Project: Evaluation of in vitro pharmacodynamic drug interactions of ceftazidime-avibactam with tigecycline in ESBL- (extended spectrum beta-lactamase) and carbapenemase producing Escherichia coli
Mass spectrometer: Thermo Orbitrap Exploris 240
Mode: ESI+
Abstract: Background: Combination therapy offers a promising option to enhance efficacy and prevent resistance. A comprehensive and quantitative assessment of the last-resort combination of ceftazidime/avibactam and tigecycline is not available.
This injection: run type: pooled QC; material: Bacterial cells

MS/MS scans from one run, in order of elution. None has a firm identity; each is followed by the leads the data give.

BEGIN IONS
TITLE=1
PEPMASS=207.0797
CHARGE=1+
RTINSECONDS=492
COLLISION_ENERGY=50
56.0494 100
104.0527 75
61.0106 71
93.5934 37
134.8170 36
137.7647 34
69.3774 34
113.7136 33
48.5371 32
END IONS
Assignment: [M+H]+ of C7H14N2O3S; probably Methionylglycine, CSCCC(N)C(=O)NCC(=O)O or a near isomer. Likely class: Carboxylic acids and derivatives.
Ranked candidates for C7H14N2O3S [M+H]+: 0.79 Methionylglycine, CSCCC(N)C(=O)NCC(=O)O | 0.21 other
Peaks: 104.0527 = C4H10NS+ (C3H5NO3 lost) | 61.0106 = C2H5S+ (C5H10N2O3 lost) | 56.0494 = C3H6N+ (C4H9NO3S lost)

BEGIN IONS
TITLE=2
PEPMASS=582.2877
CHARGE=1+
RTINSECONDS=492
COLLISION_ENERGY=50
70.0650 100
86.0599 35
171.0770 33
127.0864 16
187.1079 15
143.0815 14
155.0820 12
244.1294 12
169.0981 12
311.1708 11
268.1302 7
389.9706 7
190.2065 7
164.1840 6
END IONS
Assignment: By mass alone: 143.0815 C6H11N2O2+, 127.0864 C6H11N2O+, 86.0599 C4H8NO+, 70.0650 C4H8N+.

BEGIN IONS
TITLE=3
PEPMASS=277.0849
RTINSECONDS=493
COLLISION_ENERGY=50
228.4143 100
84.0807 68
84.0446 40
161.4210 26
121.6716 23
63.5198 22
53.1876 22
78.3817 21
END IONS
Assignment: Tentative composition C10H17N2O5S+. Some main peaks are unassigned, so the spectrum may be mixed.

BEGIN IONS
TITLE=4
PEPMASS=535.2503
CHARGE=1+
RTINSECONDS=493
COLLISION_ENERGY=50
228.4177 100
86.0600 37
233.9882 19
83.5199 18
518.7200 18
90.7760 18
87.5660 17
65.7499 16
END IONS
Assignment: Composition C24H35N6O8+; not identified further. A better scan would help confirm this. Some main peaks are unassigned, so the spectrum may be mixed.

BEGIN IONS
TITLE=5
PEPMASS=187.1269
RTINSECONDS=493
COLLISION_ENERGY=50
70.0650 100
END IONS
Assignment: C8H16N3O2+; most likely C8H15N3O2 as [M+H]+. No structure assigned. What was isolated is the M+1 isotope of that ion. The spectrum may be mixed.

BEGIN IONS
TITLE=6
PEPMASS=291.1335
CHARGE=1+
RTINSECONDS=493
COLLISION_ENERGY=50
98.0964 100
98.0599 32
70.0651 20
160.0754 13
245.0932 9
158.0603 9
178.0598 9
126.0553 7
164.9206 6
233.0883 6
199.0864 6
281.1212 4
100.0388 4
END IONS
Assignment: C15H19N2O4+; most likely C15H18N2O4 as [M+H]+. No structure assigned. The spectrum may be mixed.
Peaks: 199.0864 = C12H11N2O+ (C3H8O3 lost) | 160.0754 = C10H10NO+ (C5H9NO3 lost) | 158.0603 = C10H8NO+ (C5H11NO3 lost) | 126.0553 = C6H8NO2+ (C9H11NO2 lost) | 100.0388 = C4H6NO2+ (C11H13NO2 lost) | 98.0964 = C6H12N+ (C9H7NO4 lost) | 98.0599 = C5H8NO+ (C10H11NO3 lost) | 70.0651 = C4H8N+

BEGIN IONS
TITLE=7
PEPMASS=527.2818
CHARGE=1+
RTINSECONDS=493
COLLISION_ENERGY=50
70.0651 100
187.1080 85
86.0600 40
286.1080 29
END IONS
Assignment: Tentative composition C23H39N6O8+. A better scan would help confirm this.
Peaks: 187.1080 = C8H15N2O3+ | 86.0600 = C4H8NO+ | 70.0651 = C4H8N+

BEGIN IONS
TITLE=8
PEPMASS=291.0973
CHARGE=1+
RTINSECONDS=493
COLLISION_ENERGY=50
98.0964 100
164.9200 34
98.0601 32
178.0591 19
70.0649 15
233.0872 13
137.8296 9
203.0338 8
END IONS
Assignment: Composition C14H15N2O5+; not identified further. A better scan would help confirm this. The spectrum may be mixed.

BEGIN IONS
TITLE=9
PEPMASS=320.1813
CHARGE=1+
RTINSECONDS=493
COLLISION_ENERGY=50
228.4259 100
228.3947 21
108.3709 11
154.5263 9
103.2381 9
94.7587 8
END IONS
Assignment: Tentative composition C13H26N3O6+. A better scan would help confirm this. Some main peaks are unassigned, so the spectrum may be mixed.

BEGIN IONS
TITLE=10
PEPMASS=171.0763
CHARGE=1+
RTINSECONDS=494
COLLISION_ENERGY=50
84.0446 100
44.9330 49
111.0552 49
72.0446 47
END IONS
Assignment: C7H11N2O3+; most likely C7H10N2O3 as [M+H]+. No structure assigned.
Ranked candidates for C7H10N2O3 [M+H]+: 0.07 3-(2-methyl-5-oxo-1,4-dihydroimidazol-4-yl)propanoic acid, CC1=NC(CCC(=O)O)C(=O)N1 | 0.04 4-(dimethoxymethyl)-1H-pyrimidin-6-one, COC(OC)c1cc(=O)[nH]cn1 | 0.89 other
Peaks: 111.0552 = C5H7N2O+ (C2H4O2 lost) | 84.0446 = C4H6NO+ (C3H5NO2 lost) | 72.0446 = C3H6NO+ (C4H5NO2 lost)

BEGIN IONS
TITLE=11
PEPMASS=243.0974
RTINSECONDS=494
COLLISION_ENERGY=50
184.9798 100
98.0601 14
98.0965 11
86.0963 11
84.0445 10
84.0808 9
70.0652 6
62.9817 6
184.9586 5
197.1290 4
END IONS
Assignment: By mass alone: 98.0965 C6H12N+, 98.0601 C5H8NO+, 86.0963 C5H12N+, 84.0808 C5H10N+, 84.0445 C4H6NO+, 70.0652 C4H8N+.

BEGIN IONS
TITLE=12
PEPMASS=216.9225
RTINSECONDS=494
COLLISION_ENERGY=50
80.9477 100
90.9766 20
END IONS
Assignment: Probably not a sample metabolite as such: salt cluster ion, C2O2ClF3Na3+.

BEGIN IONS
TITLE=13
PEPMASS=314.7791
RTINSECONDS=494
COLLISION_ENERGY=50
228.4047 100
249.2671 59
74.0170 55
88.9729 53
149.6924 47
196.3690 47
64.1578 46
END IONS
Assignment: Likely inorganic or metal-containing ion. A better scan would help confirm this.

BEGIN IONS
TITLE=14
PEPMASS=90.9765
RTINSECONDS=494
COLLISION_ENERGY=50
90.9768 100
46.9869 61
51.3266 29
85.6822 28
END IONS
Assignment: Likely inorganic or metal-containing ion. A better scan would help confirm this.

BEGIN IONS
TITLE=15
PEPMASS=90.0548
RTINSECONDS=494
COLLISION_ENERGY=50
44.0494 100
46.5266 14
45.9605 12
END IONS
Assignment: Composition C3H8NO2+; not identified further.
Ranked candidates for C3H7NO2 [M+H]+: 0.11 Alanine, CC(N)C(=O)O | 0.06 beta-Alanine, NCCC(=O)O | 0.05 Sarcosine, CNCC(=O)O | 0.78 other
Peaks: 44.0494 = C2H6N+ (CH2O2 lost)

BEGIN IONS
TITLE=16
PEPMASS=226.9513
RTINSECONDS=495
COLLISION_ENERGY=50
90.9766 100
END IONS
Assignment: Likely inorganic or metal-containing ion.

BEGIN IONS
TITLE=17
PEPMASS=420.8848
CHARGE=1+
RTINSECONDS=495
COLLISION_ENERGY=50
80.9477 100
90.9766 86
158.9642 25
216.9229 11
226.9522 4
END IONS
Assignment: Likely inorganic or metal-containing ion.

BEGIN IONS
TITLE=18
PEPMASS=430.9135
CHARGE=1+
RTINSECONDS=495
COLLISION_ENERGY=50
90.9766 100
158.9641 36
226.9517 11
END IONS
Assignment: Probably not a sample metabolite as such: salt cluster ion, C6H6O12Na7+.

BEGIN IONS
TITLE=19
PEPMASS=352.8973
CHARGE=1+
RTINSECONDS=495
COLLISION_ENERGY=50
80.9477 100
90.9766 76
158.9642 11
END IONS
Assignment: Likely inorganic or metal-containing ion.

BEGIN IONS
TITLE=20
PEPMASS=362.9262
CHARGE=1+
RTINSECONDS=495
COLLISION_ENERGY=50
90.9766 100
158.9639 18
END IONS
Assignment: Likely inorganic or metal-containing ion.

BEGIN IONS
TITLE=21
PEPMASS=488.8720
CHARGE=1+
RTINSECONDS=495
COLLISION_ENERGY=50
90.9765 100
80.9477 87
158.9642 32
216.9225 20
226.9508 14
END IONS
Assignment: Likely inorganic or metal-containing ion.

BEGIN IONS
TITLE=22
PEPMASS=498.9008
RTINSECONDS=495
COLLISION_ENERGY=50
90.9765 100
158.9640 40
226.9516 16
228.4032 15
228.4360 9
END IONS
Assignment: Probably not a sample metabolite as such: salt cluster ion, C7H3O10F6Na6+.

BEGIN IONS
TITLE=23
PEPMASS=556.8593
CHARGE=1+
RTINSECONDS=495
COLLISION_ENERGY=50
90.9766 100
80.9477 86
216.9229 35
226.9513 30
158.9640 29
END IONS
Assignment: Likely inorganic or metal-containing ion.

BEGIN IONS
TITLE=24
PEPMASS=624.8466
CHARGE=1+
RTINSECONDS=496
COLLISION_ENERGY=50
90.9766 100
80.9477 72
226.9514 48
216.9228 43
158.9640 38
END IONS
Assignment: Likely inorganic or metal-containing ion.

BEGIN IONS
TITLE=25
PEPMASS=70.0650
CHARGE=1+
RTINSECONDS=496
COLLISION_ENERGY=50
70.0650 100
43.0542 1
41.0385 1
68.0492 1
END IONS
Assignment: Composition C4H8N+; not identified further. May be an in-source fragment.
Peaks: 70.0650 = C4H8N+ precursor | 43.0542 = C3H7+ (HCN lost) | 41.0385 = C3H5+ (CH3N lost)

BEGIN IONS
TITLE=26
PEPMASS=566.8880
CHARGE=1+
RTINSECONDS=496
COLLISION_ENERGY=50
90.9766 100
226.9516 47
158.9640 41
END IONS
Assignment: Likely inorganic or metal-containing ion.

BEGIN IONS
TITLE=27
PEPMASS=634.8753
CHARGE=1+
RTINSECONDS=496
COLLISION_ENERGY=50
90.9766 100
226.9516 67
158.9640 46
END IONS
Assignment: Likely inorganic or metal-containing ion.

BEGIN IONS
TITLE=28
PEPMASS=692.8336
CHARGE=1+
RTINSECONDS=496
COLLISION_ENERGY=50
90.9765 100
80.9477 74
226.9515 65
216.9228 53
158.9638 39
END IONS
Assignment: Likely inorganic or metal-containing ion.

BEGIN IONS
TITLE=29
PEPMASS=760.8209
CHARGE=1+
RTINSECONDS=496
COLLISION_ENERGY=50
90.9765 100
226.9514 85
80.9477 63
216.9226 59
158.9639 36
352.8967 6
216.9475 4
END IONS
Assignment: Probably not a sample metabolite as such: salt cluster ion, C10H10O20ClNa12+.
